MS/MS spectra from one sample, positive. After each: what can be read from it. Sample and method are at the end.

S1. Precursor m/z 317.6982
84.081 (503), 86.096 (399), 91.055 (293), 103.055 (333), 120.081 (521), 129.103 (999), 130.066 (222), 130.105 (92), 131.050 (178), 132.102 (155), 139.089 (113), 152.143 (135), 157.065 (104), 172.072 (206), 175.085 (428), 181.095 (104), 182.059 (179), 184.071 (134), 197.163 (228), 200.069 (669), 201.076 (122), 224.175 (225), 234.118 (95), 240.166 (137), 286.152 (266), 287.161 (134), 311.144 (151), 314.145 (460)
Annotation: Small ions: 86.096 C5H12N+, 84.081 C5H10N+. Possible markers: 84.081 (lysine or pipecolate immonium). tR 230 s.

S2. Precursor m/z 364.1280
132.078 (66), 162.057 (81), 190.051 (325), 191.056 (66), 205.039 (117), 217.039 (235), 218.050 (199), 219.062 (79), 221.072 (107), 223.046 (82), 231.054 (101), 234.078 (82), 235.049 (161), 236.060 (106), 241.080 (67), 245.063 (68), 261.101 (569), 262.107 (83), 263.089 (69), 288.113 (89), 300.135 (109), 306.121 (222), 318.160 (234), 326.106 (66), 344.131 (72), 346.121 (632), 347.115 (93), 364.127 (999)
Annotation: Best ion formula, uncertain: C17H19FN3O5+. tR 196 s.
Fragment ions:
  m/z 162.057 C6H9FNO3+
  m/z 190.051 C7H9FNO4+
  m/z 205.039 C10H6FN2O2+
  m/z 221.072 C11H10FN2O2+
  m/z 236.060 C14H7FN3+
  m/z 241.080 C10H13N2O5+
  m/z 261.101 C14H14FN2O2+
  m/z 263.089 C14H15O5+
  m/z 288.113 C15H15FN3O2+ (C2H4O3 lost)
  m/z 346.121 C17H17FN3O4+ (H2O lost)
  m/z 364.127 precursor
Possible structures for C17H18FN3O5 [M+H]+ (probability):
  12% O=C(O)c1cn(C2CC2)c2c(O)c([N+]3([O-])CCNCC3)c(F)cc2c1=O (in silico)
  88% none of these

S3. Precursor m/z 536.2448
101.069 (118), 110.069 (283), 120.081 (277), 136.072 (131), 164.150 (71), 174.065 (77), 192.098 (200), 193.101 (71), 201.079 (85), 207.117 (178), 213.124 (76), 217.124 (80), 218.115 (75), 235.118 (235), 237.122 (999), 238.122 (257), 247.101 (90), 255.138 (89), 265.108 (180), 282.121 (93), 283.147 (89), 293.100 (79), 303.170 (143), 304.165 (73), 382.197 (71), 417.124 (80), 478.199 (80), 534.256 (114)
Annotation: Small ions: 120.081 C8H10N+. Possible markers: 120.081 (phenylalanine immonium). tR 227 s.

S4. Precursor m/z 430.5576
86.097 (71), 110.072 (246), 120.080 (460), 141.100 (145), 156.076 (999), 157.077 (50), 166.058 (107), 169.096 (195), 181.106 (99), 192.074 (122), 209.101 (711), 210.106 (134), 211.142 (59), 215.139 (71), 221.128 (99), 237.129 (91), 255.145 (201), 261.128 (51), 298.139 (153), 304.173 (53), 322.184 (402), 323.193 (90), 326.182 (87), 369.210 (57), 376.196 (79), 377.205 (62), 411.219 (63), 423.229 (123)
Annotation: Small ions: 120.080 C8H10N+, 86.097 C5H12N+. Possible markers: 120.080 (phenylalanine immonium). tR 206 s.

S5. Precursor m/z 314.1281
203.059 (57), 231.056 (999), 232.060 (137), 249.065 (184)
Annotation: Ion formula C17H17FN3O2+; adduct and structure open. Another ion of the same compound would help confirm this. tR 202 s.
Fragment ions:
  m/z 231.056 C12H8FN2O2+ (C5H9N lost)

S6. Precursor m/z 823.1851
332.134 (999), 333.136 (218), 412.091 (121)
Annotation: Best ion formula, uncertain: C34H37F2N6O12S2+. tR 227 s.
Possible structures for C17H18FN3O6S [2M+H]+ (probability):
  30% sulfociprofloxacin, O=C(O)c1cn(C2CC2)c2cc(N3CCN(S(=O)(=O)O)CC3)c(F)cc2c1=O
  70% none of these

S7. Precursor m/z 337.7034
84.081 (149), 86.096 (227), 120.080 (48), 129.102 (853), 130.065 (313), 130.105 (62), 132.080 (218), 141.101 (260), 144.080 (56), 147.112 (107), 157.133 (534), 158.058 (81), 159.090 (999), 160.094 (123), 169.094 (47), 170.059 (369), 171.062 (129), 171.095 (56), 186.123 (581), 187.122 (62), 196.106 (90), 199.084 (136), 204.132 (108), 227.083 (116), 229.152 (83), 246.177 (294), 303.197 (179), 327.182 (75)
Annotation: Small ions: 130.065 C9H8N+, 86.096 C5H12N+, 84.081 C5H10N+. Possible markers: 130.065 (indole methylene), 86.096 (leucine or isoleucine immonium). tR 217 s.

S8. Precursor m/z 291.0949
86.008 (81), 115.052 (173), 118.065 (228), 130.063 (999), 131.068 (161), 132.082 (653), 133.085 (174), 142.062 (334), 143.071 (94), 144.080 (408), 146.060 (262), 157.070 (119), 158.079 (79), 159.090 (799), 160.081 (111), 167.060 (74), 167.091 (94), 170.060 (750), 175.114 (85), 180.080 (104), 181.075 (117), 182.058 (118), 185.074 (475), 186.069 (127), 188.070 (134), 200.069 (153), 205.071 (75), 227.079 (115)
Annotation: [M+H]+ of C14H14N2O5; probably Malonyltryptophan, O=C(O)CC(=O)NC(Cc1c[nH]c2ccccc12)C(=O)O or a near isomer. A better scan would help confirm this. tR 220 s.
Fragment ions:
  m/z 118.065 C8H8N+
  m/z 143.071 C7H11O3+
  m/z 144.080 C10H10N+
  m/z 146.060 C9H8NO+
  m/z 159.090 C10H11N2+
  m/z 167.060 C11H7N2+
  m/z 170.060 C11H8NO+
  m/z 180.080 C13H10N+
  m/z 181.075 C12H9N2+
  m/z 182.058 C12H8NO+
  m/z 188.070 C11H10NO2+
  m/z 200.069 C12H10NO2+ (C2H5NO3 lost)
  m/z 227.079 C13H11N2O2+ (CH2O2 + H2O lost)
Possible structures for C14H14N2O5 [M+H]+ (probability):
  26% Malonyltryptophan, O=C(O)CC(=O)NC(Cc1c[nH]c2ccccc12)C(=O)O
  74% none of these

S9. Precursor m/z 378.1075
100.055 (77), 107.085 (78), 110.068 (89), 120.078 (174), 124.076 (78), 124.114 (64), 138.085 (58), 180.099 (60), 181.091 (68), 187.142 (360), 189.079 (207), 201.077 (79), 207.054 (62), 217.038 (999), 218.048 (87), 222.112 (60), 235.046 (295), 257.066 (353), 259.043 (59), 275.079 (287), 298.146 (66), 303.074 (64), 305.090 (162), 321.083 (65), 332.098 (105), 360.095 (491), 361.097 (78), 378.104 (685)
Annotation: Small ions: 124.076 C7H10NO+, 107.085 C8H11+. Tentative formulas, best first: C15H19F3N3O3S+ (90% of fragment height). tR 220 s.

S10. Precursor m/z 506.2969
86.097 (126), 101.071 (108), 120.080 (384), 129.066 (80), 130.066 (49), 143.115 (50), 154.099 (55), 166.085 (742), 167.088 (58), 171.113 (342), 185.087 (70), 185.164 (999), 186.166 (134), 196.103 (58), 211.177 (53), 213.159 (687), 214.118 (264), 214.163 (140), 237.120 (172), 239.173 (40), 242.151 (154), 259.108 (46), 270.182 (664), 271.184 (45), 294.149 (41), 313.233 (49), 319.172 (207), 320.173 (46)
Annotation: Ion C25H40N5O6+, likely [M+H]+ of C25H39N5O6; structure open. Class: Polypeptides. tR 225 s.
Fragment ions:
  m/z 86.097 C5H12N+
  m/z 101.071 C4H9N2O+
  m/z 120.080 C8H10N+
  m/z 129.066 C5H9N2O2+
  m/z 166.085 C9H12NO2+
  m/z 171.113 C8H15N2O2+
  m/z 185.164 C10H21N2O+
  m/z 213.159 C11H21N2O2+
  m/z 214.118 C9H16N3O3+
  m/z 313.233 C18H33O4+

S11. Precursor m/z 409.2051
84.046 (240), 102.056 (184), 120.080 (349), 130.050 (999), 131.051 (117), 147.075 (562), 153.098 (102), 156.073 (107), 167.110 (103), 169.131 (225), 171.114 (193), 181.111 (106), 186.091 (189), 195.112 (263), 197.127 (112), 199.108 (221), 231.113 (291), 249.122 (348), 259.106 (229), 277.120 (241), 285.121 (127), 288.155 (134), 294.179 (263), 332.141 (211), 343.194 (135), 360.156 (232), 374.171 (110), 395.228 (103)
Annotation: Mass differences fit H2O + NH3 to 374.171. Small ions: 147.075 C5H11N2O3+, 130.050 C5H8NO3+, 102.056 C4H8NO2+. tR 201 s.

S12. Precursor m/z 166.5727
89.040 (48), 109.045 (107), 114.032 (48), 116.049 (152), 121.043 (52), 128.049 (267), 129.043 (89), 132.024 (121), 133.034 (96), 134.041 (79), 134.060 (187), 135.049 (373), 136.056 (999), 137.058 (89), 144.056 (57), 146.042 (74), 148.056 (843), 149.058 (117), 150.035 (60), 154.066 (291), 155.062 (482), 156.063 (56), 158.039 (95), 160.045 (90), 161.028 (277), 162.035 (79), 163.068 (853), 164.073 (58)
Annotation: Unknown. tR 200 s.

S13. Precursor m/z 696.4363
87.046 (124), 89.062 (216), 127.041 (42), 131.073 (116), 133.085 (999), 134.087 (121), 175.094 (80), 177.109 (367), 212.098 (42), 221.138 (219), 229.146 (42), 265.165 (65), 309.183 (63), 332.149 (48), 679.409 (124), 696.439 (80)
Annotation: Likely HO-PEG15-OH, OCCOCCOCCOCCOCCOCCOCCOCCOCCOCCOCCOCCOCCOCCOCCO (C30H62O16, [M+NH4]+). A better scan would help confirm this. tR 221 s.
Fragment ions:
  m/z 133.085 C6H13O3+ (piece *CCOCCOCCO)
  m/z 175.094 C8H15O4+
  m/z 221.138 C10H21O5+ (piece *CCOCCOCCOCCOCCO)
  m/z 265.165 C12H25O6+ (piece *CCOCCOCCOCCOCCOCCO)
  m/z 309.183 C21H25O2+
  m/z 332.149 C18H22NO5+
  m/z 679.409 C30H63O16+ (NH3 lost)
  m/z 696.439 precursor
Possible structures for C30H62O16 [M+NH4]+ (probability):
  79% HO-PEG15-OH, OCCOCCOCCOCCOCCOCCOCCOCCOCCOCCOCCOCCOCCOCCOCCO
  21% none of these

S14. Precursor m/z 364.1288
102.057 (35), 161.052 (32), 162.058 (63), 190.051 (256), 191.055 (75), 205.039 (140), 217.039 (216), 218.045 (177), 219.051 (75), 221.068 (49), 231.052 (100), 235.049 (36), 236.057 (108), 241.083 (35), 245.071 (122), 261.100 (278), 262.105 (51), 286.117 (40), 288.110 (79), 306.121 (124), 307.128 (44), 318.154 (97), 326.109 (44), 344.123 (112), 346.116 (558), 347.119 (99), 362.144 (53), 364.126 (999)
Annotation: Ion C17H19FN3O5+, likely [M+H]+ of C17H18FN3O5; structure open. Class: Quinolines and derivatives. tR 198 s.
Fragment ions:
  m/z 190.051 C7H9FNO4+
  m/z 205.039 C10H6FN2O2+
  m/z 241.083 C10H13N2O5+
  m/z 307.128 C15H19N2O5+ (C2FN lost)
  m/z 344.123 C17H18N3O5+ (HF lost)
  m/z 346.116 C17H17FN3O4+ (H2O lost)
  m/z 364.126 precursor
Possible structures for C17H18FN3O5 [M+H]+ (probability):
  12% O=C(O)c1cn(C2CC2)c2c(O)c([N+]3([O-])CCNCC3)c(F)cc2c1=O (in silico)
  4% COc1c(NCCNC=O)c(F)cc2c(=O)c(C(=O)O)cn(C3CC3)c12 (in silico)
  84% none of these

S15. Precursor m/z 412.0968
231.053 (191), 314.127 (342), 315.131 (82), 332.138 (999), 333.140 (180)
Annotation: Likely sulfociprofloxacin, O=C(O)c1cn(C2CC2)c2cc(N3CCN(S(=O)(=O)O)CC3)c(F)cc2c1=O (C17H18FN3O6S, [M+H]+). Class: Quinolines and derivatives. tR 224 s.
Fragment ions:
  m/z 314.127 C17H17FN3O2+ (H2O4S lost)
  m/z 332.138 C17H19FN3O3+ (piece *N1CCN(c2cc3c(cc2F)c(=O)c(C(=O)O)cn3C2CC2)CC1)
Possible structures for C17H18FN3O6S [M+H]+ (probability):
  77% sulfociprofloxacin, O=C(O)c1cn(C2CC2)c2cc(N3CCN(S(=O)(=O)O)CC3)c(F)cc2c1=O
  23% none of these

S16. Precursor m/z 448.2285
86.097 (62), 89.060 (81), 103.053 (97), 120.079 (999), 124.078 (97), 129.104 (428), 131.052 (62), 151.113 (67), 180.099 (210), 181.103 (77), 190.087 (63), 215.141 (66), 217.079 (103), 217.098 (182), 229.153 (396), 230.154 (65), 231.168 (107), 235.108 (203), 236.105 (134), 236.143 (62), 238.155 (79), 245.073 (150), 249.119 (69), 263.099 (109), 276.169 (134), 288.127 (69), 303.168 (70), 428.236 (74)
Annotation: Small ions: 89.060 C4H9O2+, 86.097 C5H12N+. tR 229 s.

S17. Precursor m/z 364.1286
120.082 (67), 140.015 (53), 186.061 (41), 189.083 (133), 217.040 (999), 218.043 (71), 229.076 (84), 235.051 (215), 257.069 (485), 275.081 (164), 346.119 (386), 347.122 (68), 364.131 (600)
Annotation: Ion C17H19FN3O5+, likely [M+H]+ of C17H18FN3O5; structure open. tR 212 s.
Fragment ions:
  m/z 120.082 C5H11FNO+
  m/z 189.083 C11H10FN2+
  m/z 257.069 C14H10FN2O2+
  m/z 346.119 C17H17FN3O4+ (H2O lost)
  m/z 364.131 precursor

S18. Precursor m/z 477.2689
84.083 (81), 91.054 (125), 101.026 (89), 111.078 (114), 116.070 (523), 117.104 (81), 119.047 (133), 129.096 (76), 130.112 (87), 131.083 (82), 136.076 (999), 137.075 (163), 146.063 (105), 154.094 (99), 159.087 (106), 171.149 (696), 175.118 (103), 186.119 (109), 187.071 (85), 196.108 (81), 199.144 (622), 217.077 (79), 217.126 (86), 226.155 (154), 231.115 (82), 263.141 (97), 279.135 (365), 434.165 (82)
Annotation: Best ion formula, uncertain: C24H37N4O6+. tR 194 s.
Fragment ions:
  m/z 91.054 C7H7+
  m/z 116.070 C5H10NO2+
  m/z 136.076 C8H10NO+
  m/z 159.087 C5H11N4O2+
  m/z 171.149 C9H19N2O+
  m/z 175.118 C6H15N4O2+
  m/z 187.071 C7H11N2O4+
  m/z 196.108 C9H14N3O2+
  m/z 199.144 C10H19N2O2+
  m/z 217.077 C15H9N2+
  m/z 231.115 C18H15+
Possible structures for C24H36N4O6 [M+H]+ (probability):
  5% CC(=O)NC(CCCCN(C)C)C(=O)NC(Cc1ccc(O)cc1)C(=O)N1CCCC1C(=O)O (in silico)
  3% CC(C)C(N)C(=O)NC(C(=O)NC(Cc1ccc(O)cc1)C(=O)N1CCCC1C(=O)O)C(C)C (in silico)
  3% CCC(C)C(N)C(=O)NC(C)(C)C(=O)NC(Cc1ccc(O)cc1)C(=O)N1CCCC1C(=O)O (in silico)
  89% none of these

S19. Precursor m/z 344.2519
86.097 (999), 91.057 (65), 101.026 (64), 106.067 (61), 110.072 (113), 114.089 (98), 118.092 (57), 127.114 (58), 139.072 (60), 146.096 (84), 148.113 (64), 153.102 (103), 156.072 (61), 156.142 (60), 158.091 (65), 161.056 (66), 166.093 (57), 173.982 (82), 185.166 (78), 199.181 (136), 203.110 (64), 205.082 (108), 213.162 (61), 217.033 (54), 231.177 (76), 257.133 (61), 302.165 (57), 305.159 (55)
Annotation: Best ion formula, uncertain: C17H34N3O4+. A better scan would help confirm this. tR 212 s.
Fragment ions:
  m/z 86.097 C5H12N+
  m/z 139.072 C3H11N2O4+
  m/z 146.096 C10H12N+
  m/z 148.113 C10H14N+
  m/z 153.102 C8H13N2O+
  m/z 158.091 C6H12N3O2+
  m/z 161.056 C5H9N2O4+
  m/z 199.181 C11H23N2O+
  m/z 213.162 C16H21+
Possible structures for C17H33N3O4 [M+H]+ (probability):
  6% Leu-Val-Leu, CC(C)CC(N)C(=O)NC(C(=O)NC(CC(C)C)C(=O)O)C(C)C
  4% Ile-Ile-Val, CCC(C)C(N)C(=O)NC(C(=O)NC(C(=O)O)C(C)C)C(C)CC
  90% none of these

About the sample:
The study covers: Homo sapiens, Bacteria
Acquired on: Orbitrap Fusion
Preparation in this study: Fecal samples; TMT MS3 quantitative proteomics on Orbitrap Fusion; metabolomics by LC-MS/MS on Bruker Maxis qTOF.
Data set: UC Severity Multiomics MSV000082094
